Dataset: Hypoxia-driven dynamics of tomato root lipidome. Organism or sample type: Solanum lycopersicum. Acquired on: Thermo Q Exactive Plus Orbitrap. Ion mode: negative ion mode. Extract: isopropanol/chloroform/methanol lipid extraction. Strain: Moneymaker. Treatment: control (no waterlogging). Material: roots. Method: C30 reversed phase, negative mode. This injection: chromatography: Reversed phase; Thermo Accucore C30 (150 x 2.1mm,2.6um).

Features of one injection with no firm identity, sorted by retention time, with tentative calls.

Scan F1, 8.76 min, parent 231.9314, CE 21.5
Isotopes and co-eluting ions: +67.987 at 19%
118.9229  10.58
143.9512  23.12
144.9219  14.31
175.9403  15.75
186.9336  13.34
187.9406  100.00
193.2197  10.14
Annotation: Reads as inorganic or metal-containing ion. Confidence 0.80.

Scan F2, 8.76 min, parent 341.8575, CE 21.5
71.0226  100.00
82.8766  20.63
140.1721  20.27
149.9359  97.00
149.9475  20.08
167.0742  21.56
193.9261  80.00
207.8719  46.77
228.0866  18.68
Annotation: Reads as inorganic or metal-containing ion. This scan alone may not settle the call. Confidence 0.78.

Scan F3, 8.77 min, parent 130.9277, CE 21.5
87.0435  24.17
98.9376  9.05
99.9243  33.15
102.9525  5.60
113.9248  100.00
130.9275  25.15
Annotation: Reads as inorganic or metal-containing ion. Confidence 0.80.

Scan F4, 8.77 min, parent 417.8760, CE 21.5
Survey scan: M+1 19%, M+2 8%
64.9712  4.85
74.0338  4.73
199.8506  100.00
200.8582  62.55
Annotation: Reads as inorganic or metal-containing ion. This scan alone may not settle the call. Confidence 0.78.

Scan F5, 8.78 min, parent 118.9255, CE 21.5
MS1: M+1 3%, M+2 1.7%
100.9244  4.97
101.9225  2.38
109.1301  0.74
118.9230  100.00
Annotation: Reads as inorganic or metal-containing ion. This scan alone may not settle the call. Confidence 0.78.

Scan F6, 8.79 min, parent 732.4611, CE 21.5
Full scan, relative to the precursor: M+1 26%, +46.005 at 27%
52.0500  5.36
71.0471  8.01
71.0531  20.41
71.0566  12.98
88.1046  5.78
140.0098  7.04
162.8826  5.22
176.2292  5.00
213.2667  5.44
275.2019  68.75 "C18H27O2-"
277.2171  100.00 "C18H29O2-"
328.2862  5.33 "C19H38NO3-"
456.3517  5.81
732.4655  36.55 "precursor"
Annotation: A weak lead: PE 36:7, C41H68NO8P, [M-H]-. This scan alone may not settle the call. Confidence 0.66.

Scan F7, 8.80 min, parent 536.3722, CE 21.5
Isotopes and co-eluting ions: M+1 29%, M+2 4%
196.0373  7.28 "C5H11NO5P-"
214.0475  2.22
339.3268  77.34 "C22H43O2-"
536.3720  100.00 "precursor"
Annotation: A weak lead: LPE 22:0, C27H56NO7P, [M-H]-. Confidence 0.67.

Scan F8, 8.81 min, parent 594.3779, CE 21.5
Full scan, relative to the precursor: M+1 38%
52.9789  2.42
73.9014  2.47
81.8713  2.97
152.9949  33.72 "C3H6O5P-"
507.2711  2.94
507.3458  100.00 "C26H52O7P- (C3H5NO2 lost)"
594.3774  33.67 "precursor"
Annotation: Probably PS O-23:0, C29H58NO9P, as [M-H]-. Confidence 0.72.

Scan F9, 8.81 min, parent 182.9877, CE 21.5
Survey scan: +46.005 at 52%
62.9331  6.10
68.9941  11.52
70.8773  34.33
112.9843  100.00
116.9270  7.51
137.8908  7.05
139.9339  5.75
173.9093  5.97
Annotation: Reads as inorganic or metal-containing ion. This scan alone may not settle the call. Confidence 0.78.

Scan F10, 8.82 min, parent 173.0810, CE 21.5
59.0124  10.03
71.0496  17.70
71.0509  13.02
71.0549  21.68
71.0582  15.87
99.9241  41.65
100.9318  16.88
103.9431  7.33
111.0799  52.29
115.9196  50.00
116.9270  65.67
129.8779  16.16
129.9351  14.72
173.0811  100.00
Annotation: Reads as inorganic or metal-containing ion. This scan alone may not settle the call. Confidence 0.78.

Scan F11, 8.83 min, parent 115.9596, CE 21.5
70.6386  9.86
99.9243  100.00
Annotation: Reads as inorganic or metal-containing ion. This scan alone may not settle the call. Confidence 0.77. The spectrum may be mixed.

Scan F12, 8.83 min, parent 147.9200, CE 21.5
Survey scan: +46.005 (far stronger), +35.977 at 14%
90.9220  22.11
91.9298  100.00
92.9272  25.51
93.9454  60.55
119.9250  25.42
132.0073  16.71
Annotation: Reads as inorganic or metal-containing ion. Confidence 0.80.

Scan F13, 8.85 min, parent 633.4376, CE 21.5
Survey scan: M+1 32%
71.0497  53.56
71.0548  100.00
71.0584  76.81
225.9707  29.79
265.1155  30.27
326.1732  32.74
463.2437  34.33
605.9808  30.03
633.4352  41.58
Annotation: Best ion formula, uncertain: C37H61O8-. This scan alone may not settle the call. Some main peaks are unassigned, so the spectrum may be mixed.

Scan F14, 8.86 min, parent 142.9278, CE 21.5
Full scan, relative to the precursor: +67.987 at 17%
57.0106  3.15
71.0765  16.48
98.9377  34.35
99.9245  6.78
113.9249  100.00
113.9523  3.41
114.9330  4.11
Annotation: Reads as inorganic or metal-containing ion. Confidence 0.80.

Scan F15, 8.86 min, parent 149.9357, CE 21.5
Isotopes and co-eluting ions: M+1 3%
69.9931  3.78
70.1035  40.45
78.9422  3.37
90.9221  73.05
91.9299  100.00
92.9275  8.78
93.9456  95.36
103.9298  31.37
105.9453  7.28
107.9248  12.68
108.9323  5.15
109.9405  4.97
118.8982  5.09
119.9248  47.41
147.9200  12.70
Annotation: Reads as inorganic or metal-containing ion. Confidence 0.80.

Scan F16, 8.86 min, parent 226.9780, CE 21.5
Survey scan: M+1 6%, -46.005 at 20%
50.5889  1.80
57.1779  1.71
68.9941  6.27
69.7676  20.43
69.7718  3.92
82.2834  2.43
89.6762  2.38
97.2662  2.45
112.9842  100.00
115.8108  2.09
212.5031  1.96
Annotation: Reads as inorganic or metal-containing ion. This scan alone may not settle the call. Confidence 0.78.
